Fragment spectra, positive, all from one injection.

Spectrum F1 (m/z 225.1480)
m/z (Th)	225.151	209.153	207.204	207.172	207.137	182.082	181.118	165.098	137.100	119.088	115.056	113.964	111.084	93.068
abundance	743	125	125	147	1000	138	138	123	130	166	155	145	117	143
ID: Candidate ion formulas, none certain: C13H21O3+ 0.48. Losses from the precursor: H2O to 207.137. It comes off at 3.2 min.

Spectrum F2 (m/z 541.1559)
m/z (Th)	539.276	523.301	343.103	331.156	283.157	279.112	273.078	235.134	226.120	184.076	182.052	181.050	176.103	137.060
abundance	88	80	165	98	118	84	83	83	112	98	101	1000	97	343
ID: Likely formula C24H28O14 ([M+H]+, ion C24H29O14+). This scan alone may not settle the call. (p = 0.73). It comes off at 3.2 min.
Chance of each structure for C24H28O14 [M+H]+: COc1cc(C(=O)OCC2OC(OC(=O)c3cc(OC)c(O)c(OC)c3)C(O)C(O)C2O)cc(OC)c1O: 0.27; COc1cc(C(=O)OCC2OC(Oc3c(OC)cc(C(=O)O)cc3OC)C(O)C(O)C2O)cc(OC)c1O: 0.23; none of these: 0.50
Fragment ions: m/z 137.060 C8H9O2+; m/z 181.050 C9H9O4+; m/z 235.134 C14H19O3+; m/z 331.156 C19H23O5+; m/z 343.103 C15H19O9+

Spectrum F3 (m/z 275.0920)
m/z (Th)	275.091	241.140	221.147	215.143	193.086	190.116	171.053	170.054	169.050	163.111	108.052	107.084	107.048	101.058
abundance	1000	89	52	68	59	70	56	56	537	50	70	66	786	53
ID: Tentatively phloretin, O=C(CCc1ccc(O)cc1)c1c(O)cc(O)cc1O or a related isomer (C15H14O5, [M+H]+). (p = 0.55). It comes off at 3.2 min.
Chance of each structure for C15H14O5 [M+H]+: phloretin, O=C(CCc1ccc(O)cc1)c1c(O)cc(O)cc1O: 0.34; none of these: 0.66
Fragment ions: m/z 107.048 C7H7O+; m/z 107.084 C8H11+; m/z 169.050 C8H9O4+; m/z 193.086 C11H13O3+ (loss of C4H2O2); m/z 275.091 C15H15O5+ (precursor)

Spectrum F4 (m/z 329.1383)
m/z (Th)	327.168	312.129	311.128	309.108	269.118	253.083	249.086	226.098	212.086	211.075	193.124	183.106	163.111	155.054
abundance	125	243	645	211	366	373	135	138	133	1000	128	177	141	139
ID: Likely formula C19H20O5 ([M+H]+, ion C19H21O5+). It comes off at 3.2 min.

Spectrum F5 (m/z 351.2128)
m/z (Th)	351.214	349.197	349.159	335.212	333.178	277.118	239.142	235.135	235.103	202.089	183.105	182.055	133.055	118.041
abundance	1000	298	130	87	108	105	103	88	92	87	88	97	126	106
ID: Best ion formula, uncertain: C20H31O5+. This scan alone may not settle the call. It comes off at 3.2 min.

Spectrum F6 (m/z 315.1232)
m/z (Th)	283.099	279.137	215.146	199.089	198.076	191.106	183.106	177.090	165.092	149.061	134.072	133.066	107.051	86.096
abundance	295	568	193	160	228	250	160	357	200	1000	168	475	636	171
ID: Small ions: 86.096 C5H12N+. Often a marker: 86.096 (leucine or isoleucine immonium); isomers are possible. It comes off at 3.2 min.

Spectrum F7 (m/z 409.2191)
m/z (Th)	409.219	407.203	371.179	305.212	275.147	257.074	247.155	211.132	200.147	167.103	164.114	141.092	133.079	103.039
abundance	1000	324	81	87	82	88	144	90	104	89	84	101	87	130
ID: Small ions: 141.092 C8H13O2+, 103.039 C4H7O3+. It comes off at 3.2 min.

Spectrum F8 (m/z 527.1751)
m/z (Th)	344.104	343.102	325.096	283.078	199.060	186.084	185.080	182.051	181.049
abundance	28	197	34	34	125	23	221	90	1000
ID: Tentatively COc1cc(C(=O)OCC2OC(Oc3cc(OC)c(OC)c(OC)c3)C(O)C(O)C2O)cc(OC)c1O or a related isomer (C24H30O13, [M+H]+). Likely class: Tannins. (p = 0.53). It comes off at 3.2 min.
Chance of each structure for C24H30O13 [M+H]+: COc1cc(C(=O)OCC2OC(Oc3cc(OC)c(OC)c(OC)c3)C(O)C(O)C2O)cc(OC)c1O: 0.12; COc1cc(OC)c(OC2OC(COC(=O)c3cc(OC)c(O)c(OC)c3)C(O)C(O)C2O)c(OC)c1 (in silico): 0.04; none of these: 0.84
Fragment ions: m/z 181.049 C9H9O4+; m/z 185.080 C9H13O4+; m/z 199.060 C9H11O5+; m/z 343.102 C15H19O9+

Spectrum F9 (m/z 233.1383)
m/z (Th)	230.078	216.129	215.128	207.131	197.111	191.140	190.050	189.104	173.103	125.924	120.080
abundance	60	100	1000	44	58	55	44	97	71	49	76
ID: Likely formula C11H20O5 ([M+H]+, ion C11H21O5+). This scan alone may not settle the call. (p = 0.92). It comes off at 3.2 min.
Chance of each structure for C11H20O5 [M+H]+: 9-(2-hydroxyethoxy)-9-oxononanoic acid, O=C(O)CCCCCCCC(=O)OCCO (in silico): 0.17; none of these: 0.83
Fragment ions: m/z 215.128 C11H19O4+ (loss of H2O)

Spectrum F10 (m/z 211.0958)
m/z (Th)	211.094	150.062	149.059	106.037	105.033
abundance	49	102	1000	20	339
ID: [M+H]+ of C11H14O4, probably 2-(2-Hydroxyethoxy)ethyl benzoate, O=C(OCCOCCO)c1ccccc1. (p = 0.76). It comes off at 3.3 min.
Chance of each structure for C11H14O4 [M+H]+: 2-(2-Hydroxyethoxy)ethyl benzoate, O=C(OCCOCCO)c1ccccc1: 0.76; none of these: 0.24
Fragment ions: m/z 105.033 C7H5O+ benzoyl; m/z 149.059 C9H9O2+ (*CCOC(=O)c1ccccc1); m/z 211.094 C11H15O4+ (precursor)

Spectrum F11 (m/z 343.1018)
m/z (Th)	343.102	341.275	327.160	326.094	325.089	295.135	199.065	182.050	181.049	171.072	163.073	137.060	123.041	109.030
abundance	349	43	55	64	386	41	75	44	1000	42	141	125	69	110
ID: Likely formula C15H18O9 ([M+H]+, ion C15H19O9+). This scan alone may not settle the call. (p = 0.74). It comes off at 3.3 min.
Fragment ions: m/z 137.060 C8H9O2+; m/z 181.049 C9H9O4+; m/z 325.089 C15H17O8+ (loss of H2O); m/z 343.102 C15H19O9+ (precursor)

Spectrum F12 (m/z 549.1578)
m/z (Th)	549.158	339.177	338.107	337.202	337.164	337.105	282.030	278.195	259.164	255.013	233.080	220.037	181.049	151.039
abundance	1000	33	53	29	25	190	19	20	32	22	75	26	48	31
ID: Best ion formula, uncertain: C24H30NaO13+. This scan alone may not settle the call. (p = 0.79). It comes off at 3.3 min.
Fragment ions: m/z 151.039 C8H7O3+; m/z 181.049 C9H9O4+; m/z 255.013 C10H7O8+; m/z 337.105 C18H18NaO5+; m/z 549.158 C24H30NaO13+ (precursor)

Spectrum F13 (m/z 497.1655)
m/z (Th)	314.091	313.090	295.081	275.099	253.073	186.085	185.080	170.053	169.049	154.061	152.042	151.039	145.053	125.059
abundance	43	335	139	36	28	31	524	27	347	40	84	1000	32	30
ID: Tentatively COc1cc(C(=O)OCC2OC(Oc3cc(OC)c(OC)c(OC)c3)C(O)C(O)C2O)ccc1O or a related isomer (C23H28O12, [M+H]+). (p = 0.50). It comes off at 3.3 min.
Chance of each structure for C23H28O12 [M+H]+: COc1cc(C(=O)OCC2OC(Oc3cc(OC)c(OC)c(OC)c3)C(O)C(O)C2O)ccc1O: 0.50; none of these: 0.50
Fragment ions: m/z 151.039 C8H7O3+; m/z 169.049 C8H9O4+; m/z 185.080 C9H13O4+; m/z 295.081 C14H15O7+; m/z 313.090 C14H17O8+

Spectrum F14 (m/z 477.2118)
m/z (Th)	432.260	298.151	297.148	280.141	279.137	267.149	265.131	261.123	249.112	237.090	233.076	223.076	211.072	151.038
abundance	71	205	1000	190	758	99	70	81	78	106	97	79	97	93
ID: Best ion formula, uncertain: C25H33O9+. (p = 0.81). It comes off at 3.3 min.
Fragment ions: m/z 151.038 C8H7O3+; m/z 223.076 C15H11O2+; m/z 237.090 C16H13O2+; m/z 249.112 C14H17O4+; m/z 279.137 C19H19O2+; m/z 297.148 C19H21O3+

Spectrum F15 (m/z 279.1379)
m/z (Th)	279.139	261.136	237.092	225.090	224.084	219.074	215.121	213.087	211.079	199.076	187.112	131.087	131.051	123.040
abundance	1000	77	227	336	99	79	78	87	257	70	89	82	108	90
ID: Best ion formula, uncertain: C19H19O2+. It comes off at 3.3 min.

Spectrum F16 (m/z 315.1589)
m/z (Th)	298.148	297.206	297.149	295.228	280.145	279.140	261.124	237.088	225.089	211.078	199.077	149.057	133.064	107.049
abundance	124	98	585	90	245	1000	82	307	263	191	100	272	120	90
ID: The ion is C19H23O4+. This scan alone may not settle the call. It comes off at 3.3 min.

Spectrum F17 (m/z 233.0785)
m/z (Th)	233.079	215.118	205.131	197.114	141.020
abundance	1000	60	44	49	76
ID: The ion is C11H14NaO4+. This scan alone may not settle the call. It comes off at 3.3 min.

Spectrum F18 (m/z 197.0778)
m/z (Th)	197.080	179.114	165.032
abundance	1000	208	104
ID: Best ion formula, uncertain: C8H14NaO4+. This scan alone may not settle the call. It comes off at 3.3 min.

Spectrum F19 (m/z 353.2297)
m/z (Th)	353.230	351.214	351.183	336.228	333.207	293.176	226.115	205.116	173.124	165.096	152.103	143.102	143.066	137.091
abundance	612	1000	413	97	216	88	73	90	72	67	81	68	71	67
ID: Best ion formula, uncertain: C20H33O5+. This scan alone may not settle the call. It comes off at 3.3 min.

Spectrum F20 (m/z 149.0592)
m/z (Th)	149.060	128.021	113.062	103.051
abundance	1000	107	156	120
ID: Likely formula C9H8O2 ([M+H]+, ion C9H9O2+). It comes off at 3.3 min.

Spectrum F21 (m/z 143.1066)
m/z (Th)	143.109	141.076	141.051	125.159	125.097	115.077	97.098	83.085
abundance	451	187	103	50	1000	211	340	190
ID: Best ion formula, uncertain: C8H15O2+. This scan alone may not settle the call. It comes off at 3.4 min.

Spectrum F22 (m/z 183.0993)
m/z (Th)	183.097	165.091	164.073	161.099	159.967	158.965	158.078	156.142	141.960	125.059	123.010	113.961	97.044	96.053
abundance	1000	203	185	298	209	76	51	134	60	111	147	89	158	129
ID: Best ion formula, uncertain: C6H11N6O+. This spectrum alone may not be enough to confirm it. It comes off at 3.4 min.

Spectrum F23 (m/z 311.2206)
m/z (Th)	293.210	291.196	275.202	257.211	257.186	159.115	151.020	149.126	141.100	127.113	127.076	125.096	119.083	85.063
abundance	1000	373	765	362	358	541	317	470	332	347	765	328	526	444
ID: Losses from the precursor: H2O to 293.210. Small ions: 127.113 C8H15O+. It comes off at 3.4 min.

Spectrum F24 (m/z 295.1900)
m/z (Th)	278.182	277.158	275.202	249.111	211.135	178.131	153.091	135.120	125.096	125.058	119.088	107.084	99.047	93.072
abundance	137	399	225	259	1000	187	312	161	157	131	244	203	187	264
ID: Best ion formula, uncertain: C17H27O4+. It comes off at 3.4 min.

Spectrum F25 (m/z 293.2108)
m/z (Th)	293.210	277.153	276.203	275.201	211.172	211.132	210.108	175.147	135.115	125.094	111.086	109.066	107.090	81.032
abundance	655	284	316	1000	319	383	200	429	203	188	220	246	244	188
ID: The ion is C18H29O3+. Much of the strong signal is not assigned to this ion. It comes off at 3.4 min.

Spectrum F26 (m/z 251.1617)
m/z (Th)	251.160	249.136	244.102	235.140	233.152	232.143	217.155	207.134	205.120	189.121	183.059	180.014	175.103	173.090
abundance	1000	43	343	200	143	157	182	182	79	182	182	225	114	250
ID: Losses from the precursor: H2O to 233.152, C2H6O to 205.120. It comes off at 3.4 min.

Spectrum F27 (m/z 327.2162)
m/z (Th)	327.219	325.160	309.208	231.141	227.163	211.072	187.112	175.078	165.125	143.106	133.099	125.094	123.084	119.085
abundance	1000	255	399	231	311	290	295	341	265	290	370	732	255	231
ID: Best ion formula, uncertain: C18H31O5+. Much of the strong signal is not assigned to this ion. It comes off at 3.4 min.

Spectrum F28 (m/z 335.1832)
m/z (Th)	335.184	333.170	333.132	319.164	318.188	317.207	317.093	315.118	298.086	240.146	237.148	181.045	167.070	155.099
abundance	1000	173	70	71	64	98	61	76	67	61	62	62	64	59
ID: Best ion formula, uncertain: C19H27O5+. This scan alone may not settle the call. It comes off at 3.4 min.

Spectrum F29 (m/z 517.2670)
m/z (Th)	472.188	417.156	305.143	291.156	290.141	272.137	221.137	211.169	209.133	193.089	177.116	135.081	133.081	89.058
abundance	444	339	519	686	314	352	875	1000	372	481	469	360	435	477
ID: Best ion formula, uncertain: C25H41O11+. This scan alone may not settle the call. Much of the strong signal is not assigned to this ion. It comes off at 3.5 min.

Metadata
Sample origin: Homo sapiens
MS platform: maXis
Preparation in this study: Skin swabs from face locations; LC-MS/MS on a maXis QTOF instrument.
Time: day 1, 8 hours after first use
Material: facial skin swab
Treatment: Colgate facial cleanser
Dataset: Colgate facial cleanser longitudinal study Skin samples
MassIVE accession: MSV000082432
